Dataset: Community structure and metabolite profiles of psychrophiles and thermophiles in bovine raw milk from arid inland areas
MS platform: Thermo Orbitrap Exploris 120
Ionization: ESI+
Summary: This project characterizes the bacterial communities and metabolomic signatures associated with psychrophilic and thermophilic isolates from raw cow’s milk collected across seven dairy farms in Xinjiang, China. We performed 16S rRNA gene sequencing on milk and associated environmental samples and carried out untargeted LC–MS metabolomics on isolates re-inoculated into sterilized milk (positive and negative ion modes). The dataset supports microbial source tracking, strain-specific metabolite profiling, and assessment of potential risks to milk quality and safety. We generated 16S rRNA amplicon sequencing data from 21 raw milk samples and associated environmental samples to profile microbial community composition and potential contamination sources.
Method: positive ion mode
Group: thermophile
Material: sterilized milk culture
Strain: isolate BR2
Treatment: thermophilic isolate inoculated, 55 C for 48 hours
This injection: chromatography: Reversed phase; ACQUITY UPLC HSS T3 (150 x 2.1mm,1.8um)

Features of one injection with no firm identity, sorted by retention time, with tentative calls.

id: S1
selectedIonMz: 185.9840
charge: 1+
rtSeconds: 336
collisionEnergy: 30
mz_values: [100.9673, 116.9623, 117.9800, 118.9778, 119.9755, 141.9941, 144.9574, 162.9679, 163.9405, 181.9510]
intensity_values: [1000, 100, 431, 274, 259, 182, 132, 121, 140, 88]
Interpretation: Likely inorganic or metal-containing ion.

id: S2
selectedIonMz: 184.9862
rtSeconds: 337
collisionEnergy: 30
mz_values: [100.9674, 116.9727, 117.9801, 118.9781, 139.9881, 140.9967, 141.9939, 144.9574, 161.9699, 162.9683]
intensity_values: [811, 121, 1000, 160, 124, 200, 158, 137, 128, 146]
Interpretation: Likely inorganic or metal-containing ion.

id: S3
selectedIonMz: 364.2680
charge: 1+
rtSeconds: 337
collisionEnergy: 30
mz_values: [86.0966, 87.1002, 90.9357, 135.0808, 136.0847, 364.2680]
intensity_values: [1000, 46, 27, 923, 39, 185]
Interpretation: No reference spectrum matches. Formula candidates: C22H38NOS+ (77% of fragment height). Small ions: 135.0808 C9H11O+, 86.0966 C5H12N+. Often a marker: 86.0966 (leucine or isoleucine immonium); isomers are possible.

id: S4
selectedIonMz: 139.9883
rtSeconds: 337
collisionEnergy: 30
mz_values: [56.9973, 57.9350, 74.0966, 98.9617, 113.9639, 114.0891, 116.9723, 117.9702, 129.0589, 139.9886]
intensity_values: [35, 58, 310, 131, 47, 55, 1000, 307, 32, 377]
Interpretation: Likely inorganic or metal-containing ion. The spectrum may be mixed.

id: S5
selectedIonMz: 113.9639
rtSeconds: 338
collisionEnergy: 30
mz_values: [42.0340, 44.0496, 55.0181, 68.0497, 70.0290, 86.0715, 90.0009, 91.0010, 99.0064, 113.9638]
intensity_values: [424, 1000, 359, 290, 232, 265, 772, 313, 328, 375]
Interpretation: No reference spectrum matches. No confident formula.

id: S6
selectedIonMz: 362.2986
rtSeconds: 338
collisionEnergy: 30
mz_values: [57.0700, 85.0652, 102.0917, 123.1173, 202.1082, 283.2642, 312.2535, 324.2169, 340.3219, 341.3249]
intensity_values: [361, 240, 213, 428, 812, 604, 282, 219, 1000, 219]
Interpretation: Likely multiply charged ion. This ion alone may not settle the call.

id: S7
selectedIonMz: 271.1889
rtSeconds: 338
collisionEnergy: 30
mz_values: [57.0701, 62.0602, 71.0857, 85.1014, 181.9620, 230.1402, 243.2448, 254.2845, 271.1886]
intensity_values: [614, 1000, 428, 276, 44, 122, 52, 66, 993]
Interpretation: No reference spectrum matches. No confident formula. Small ions: 85.1014 C6H13+, 71.0857 C5H11+, 62.0602 C2H8NO+, 57.0701 C4H9+.

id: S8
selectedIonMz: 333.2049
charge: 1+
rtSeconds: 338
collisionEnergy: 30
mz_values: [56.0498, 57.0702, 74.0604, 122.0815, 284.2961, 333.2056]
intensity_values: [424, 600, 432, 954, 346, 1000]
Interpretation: Composition C18H30NaO4+; not identified further. This ion alone may not settle the call.

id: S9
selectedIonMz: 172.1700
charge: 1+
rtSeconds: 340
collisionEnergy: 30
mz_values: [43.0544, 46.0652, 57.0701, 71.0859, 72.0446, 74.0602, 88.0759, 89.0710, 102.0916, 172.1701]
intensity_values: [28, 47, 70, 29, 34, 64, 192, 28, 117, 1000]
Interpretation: Likely Decanamide, CCCCCCCCCC(N)=O (C10H21NO, [M+H]+).
Assigned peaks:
  43.0544 C3H7+
  46.0652 C2H8N+
  57.0701 C4H9+ from *CCCC
  71.0859 C5H11+ from *CCCCC
  72.0446 C3H6NO+
  74.0602 C3H8NO+
  88.0759 C4H10NO+ from *CCCC(N)=O
  102.0916 C5H12NO+ from *CCCCC(N)=O
  172.1701 precursor
Candidates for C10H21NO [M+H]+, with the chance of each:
  71% Decanamide, CCCCCCCCCC(N)=O
  29% other

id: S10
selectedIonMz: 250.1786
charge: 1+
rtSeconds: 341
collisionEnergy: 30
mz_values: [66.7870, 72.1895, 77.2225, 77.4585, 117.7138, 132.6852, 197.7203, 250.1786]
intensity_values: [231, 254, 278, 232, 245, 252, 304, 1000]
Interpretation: Composition C13H25NNaO2+; not identified further. This ion alone may not settle the call. Much of the strong signal is not assigned to this ion.

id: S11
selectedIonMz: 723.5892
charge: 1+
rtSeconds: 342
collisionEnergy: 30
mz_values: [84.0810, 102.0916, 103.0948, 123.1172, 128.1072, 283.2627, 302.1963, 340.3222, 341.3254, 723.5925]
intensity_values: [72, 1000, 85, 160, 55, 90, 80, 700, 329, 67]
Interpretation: Best ion formula, uncertain: C42H79N2O7+.
Assigned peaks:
  84.0810 C5H10N+
  102.0916 C5H12NO+
  123.1172 C9H15+
  128.1072 C7H14NO+
  302.1963 C15H28NO5+
  340.3222 C21H42NO2+
  723.5925 precursor

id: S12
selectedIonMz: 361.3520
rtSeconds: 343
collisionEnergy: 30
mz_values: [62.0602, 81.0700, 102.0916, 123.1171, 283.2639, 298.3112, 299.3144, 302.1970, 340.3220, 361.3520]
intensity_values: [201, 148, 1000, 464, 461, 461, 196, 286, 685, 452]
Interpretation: Composition C21H46NO3+; not identified further. The selected precursor is its M+1 isotope peak.

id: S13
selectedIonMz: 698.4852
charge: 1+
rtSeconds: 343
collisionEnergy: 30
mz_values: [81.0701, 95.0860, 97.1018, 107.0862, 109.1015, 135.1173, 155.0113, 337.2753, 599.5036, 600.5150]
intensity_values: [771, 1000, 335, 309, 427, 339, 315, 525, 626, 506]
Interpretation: Tentatively the lipid PA 36:4 (C39H69O8P, [M+H]+). The selected precursor is its M+1 isotope peak.

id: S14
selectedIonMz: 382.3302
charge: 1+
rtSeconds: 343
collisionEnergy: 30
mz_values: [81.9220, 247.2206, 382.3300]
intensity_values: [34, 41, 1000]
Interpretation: Composition C21H45NNaO3+; not identified further. This ion alone may not settle the call.

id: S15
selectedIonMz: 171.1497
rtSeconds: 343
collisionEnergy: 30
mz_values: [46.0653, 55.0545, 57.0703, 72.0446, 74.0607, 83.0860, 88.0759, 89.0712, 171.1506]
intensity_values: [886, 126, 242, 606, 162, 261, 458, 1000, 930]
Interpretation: Likely 3-Cyclohexyl-1,1-dimethylurea, CN(C)C(=O)NC1CCCCC1 (C9H18N2O, [M+H]+).
Assigned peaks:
  46.0653 C2H8N+
  55.0545 C4H7+
  57.0703 C4H9+
  72.0446 C3H6NO+
  74.0607 C3H8NO+
  83.0860 C6H11+ from *C1CCCCC1
  88.0759 C4H10NO+
  89.0712 C3H9N2O+
  171.1506 precursor
Candidates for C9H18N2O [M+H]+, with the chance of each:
  89% 3-Cyclohexyl-1,1-dimethylurea, CN(C)C(=O)NC1CCCCC1
  11% other

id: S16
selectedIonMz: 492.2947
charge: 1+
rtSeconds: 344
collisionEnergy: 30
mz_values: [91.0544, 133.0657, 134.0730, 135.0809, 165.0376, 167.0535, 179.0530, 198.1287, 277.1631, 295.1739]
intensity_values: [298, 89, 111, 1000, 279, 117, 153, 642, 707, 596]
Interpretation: Best ion formula, uncertain: C31H42NO2S+.
Assigned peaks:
  91.0544 C7H7+
  133.0657 C9H9O+
  134.0730 C9H10O+•
  135.0809 C9H11O+
  165.0376 C9H9OS+
  167.0535 C9H11OS+
  179.0530 C10H11OS+
  198.1287 C14H16N+
  277.1631 C17H25OS+
  295.1739 C17H27O2S+

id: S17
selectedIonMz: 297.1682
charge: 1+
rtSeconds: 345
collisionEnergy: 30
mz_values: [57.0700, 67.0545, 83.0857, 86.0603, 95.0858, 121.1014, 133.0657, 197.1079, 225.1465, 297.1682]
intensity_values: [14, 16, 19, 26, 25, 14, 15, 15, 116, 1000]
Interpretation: Best ion formula, uncertain: C14H26NaO5+.
Assigned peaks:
  57.0700 C4H9+
  67.0545 C5H7+
  83.0857 C6H11+
  95.0858 C7H11+
  121.1014 C9H13+
  133.0657 C9H9O+
  225.1465 C11H22NaO3+
  297.1682 precursor

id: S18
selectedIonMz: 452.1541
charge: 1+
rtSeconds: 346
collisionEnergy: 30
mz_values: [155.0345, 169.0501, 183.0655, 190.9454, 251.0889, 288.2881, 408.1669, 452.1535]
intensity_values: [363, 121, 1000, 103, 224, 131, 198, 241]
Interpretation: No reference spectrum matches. No confident formula. Small ions: 169.0501 C8H9O4+, 155.0345 C7H7O4+.

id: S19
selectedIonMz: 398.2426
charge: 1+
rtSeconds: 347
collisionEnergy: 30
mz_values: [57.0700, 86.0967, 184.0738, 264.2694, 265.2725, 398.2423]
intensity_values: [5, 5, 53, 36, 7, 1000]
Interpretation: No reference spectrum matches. No confident formula. Small ions: 86.0967 C5H12N+, 57.0700 C4H9+.

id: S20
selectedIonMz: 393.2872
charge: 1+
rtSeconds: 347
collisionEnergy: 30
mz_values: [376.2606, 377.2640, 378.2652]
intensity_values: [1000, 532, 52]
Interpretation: Best ion formula, uncertain: C21H37N4O3+.
Assigned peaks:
  376.2606 C21H34N3O3+
Candidates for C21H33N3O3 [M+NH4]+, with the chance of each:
  46% CC(C)(C)C(=O)Nc1cc(NC(=O)C(C)(C)C)cc(NC(=O)C(C)(C)C)c1
  54% other

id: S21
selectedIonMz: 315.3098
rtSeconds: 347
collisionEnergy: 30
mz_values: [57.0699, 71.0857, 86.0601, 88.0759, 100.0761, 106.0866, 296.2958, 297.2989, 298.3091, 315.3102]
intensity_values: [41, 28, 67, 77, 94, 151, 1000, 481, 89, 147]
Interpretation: Ion C19H40NO2+, likely [M+H]+ of C19H39NO2; structure open. The selected precursor is its M+1 isotope peak.

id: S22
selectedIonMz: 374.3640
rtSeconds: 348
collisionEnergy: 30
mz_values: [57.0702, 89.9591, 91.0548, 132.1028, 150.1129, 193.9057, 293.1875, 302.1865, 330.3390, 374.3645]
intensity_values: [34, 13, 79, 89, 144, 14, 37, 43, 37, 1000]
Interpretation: [M]+ of C22H48NO3; a weak lead is hexadecyl-tris(2-hydroxyethyl)azanium, CCCCCCCCCCCCCCCC[N+](CCO)(CCO)CCO or something close to it.
Assigned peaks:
  57.0702 C4H9+
  91.0548 C7H7+
  132.1028 C6H14NO2+
  150.1129 C6H16NO3+
  374.3645 precursor
Candidates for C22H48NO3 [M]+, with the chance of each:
  50% hexadecyl-tris(2-hydroxyethyl)azanium, CCCCCCCCCCCCCCCC[N+](CCO)(CCO)CCO
  50% other

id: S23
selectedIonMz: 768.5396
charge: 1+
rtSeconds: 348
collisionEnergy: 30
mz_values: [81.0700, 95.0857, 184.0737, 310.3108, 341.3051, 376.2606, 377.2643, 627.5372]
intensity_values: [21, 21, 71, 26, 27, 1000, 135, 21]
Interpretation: Likely CC(C)(C)C(=O)Nc1cc(NC(=O)C(C)(C)C)cc(NC(=O)C(C)(C)C)c1 (C21H33N3O3, [2M+NH4]+). This ion alone may not settle the call.
Assigned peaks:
  376.2606 C21H34N3O3+

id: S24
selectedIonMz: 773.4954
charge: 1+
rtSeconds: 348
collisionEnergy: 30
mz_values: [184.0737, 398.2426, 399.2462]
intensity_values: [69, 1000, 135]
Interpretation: Likely CC(C)(C)C(=O)Nc1cc(NC(=O)C(C)(C)C)cc(NC(=O)C(C)(C)C)c1 (C21H33N3O3, [2M+Na]+). This ion alone may not settle the call.
Assigned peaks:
  184.0737 C10H11NNaO+
  398.2426 C21H33N3NaO3+

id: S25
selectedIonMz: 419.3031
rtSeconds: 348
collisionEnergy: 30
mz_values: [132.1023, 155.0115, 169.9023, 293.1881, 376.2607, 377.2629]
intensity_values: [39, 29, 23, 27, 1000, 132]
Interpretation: Best ion formula, uncertain: C23H39N4O3+. A better scan would help confirm this.
Assigned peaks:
  376.2607 C21H34N3O3+

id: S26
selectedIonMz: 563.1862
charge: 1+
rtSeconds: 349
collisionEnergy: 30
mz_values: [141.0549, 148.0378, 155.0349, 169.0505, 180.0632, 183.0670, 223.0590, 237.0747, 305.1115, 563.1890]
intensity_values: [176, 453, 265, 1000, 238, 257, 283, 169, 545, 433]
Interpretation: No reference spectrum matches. No confident formula. Small ions: 169.0505 C8H9O4+, 141.0549 C7H9O3+.

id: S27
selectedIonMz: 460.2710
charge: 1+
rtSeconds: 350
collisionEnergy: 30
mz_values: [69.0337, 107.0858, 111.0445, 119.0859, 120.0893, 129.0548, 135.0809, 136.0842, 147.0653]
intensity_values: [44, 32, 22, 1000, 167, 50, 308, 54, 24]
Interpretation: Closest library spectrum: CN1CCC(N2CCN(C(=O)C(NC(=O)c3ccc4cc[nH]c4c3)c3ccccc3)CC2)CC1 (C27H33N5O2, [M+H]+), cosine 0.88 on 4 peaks; too weak to name it. No confident formula. Small ions: 135.0809 C9H11O+, 129.0548 C6H9O3+, 119.0859 C9H11+.

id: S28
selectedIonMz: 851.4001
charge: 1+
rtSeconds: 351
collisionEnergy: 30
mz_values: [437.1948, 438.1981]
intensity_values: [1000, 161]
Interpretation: Best ion formula, uncertain: C48H60NaO12+.
Assigned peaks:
  437.1948 C24H30NaO6+

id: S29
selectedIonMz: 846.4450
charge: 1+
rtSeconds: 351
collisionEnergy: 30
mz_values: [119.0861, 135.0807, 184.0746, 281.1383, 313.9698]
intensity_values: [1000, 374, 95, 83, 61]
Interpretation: Best ion formula, uncertain: C48H64NO12+. This ion alone may not settle the call.
Assigned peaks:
  119.0861 C9H11+
  135.0807 C9H11O+
  281.1383 C15H21O5+

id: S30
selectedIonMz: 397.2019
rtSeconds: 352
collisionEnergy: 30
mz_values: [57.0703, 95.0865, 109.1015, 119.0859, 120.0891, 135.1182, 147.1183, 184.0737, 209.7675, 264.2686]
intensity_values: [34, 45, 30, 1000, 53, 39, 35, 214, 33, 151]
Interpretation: Composition C24H29O5+; not identified further. A better scan would help confirm this.
Assigned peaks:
  95.0865 C7H11+
  119.0859 C9H11+
  184.0737 C9H12O4+•
Candidates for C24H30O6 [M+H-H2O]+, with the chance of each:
  17% Dimethyldibenzylidene sorbitol, Cc1ccc(C2OC3COC(c4ccc(C)c(C)c4)OC3C(C(O)CO)O2)cc1C
  6% Cc1ccc(C)c(C2OC3COC(c4cc(C)ccc4C)OC3C(C(O)CO)O2)c1
  77% other

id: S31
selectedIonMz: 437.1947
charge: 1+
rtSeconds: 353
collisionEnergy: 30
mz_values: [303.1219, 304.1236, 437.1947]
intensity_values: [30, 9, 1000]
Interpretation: Composition C24H30NaO6+; not identified further. A better scan would help confirm this.
Assigned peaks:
  303.1219 C15H20NaO5+
  437.1947 precursor
Candidates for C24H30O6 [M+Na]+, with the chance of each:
  34% Dimethyldibenzylidene sorbitol, Cc1ccc(C2OC3COC(c4ccc(C)c(C)c4)OC3C(C(O)CO)O2)cc1C
  7% CCc1ccc(C2OC3COC(c4ccc(CC)cc4)OC3C(C(O)CO)O2)cc1
  59% other

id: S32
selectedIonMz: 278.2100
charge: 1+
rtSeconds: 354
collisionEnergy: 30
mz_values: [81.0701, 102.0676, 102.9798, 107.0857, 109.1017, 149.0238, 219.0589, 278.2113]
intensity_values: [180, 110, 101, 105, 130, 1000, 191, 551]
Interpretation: Composition C15H29NNaO2+; not identified further. This ion alone may not settle the call.

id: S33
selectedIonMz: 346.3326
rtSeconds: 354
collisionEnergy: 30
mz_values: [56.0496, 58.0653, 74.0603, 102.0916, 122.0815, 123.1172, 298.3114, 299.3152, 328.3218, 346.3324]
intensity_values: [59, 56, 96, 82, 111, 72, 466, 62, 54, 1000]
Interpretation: [M+H]+ of C20H43NO3; a weak lead is N,N-bis(2-hydroxyethyl)hexadecan-1-amine oxide, CCCCCCCCCCCCCCCC[N+]([O-])(CCO)CCO or something close to it.
Assigned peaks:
  56.0496 C3H6N+
  58.0653 C3H8N+
  74.0603 C3H8NO+
  102.0916 C5H12NO+
  122.0815 C4H12NO3+
  123.1172 C9H15+
  298.3114 C19H40NO+
  328.3218 C20H42NO2+
  346.3324 precursor
Candidates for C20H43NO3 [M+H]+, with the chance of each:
  58% N,N-bis(2-hydroxyethyl)hexadecan-1-amine oxide, CCCCCCCCCCCCCCCC[N+]([O-])(CCO)CCO
  42% other

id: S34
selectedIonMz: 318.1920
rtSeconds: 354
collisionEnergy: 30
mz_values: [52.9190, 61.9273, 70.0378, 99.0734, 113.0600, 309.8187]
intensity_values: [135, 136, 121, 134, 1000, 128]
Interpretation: Best ion formula, uncertain: C15H28NO6+. A better scan would help confirm this.
Assigned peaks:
  113.0600 C6H9O2+
Candidates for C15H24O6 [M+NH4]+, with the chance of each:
  16% 2-[2-(2-prop-2-enoyloxypropoxy)propoxy]propyl prop-2-enoate, C=CC(=O)OCC(C)OCC(C)OCC(C)OC(=O)C=C
  84% other
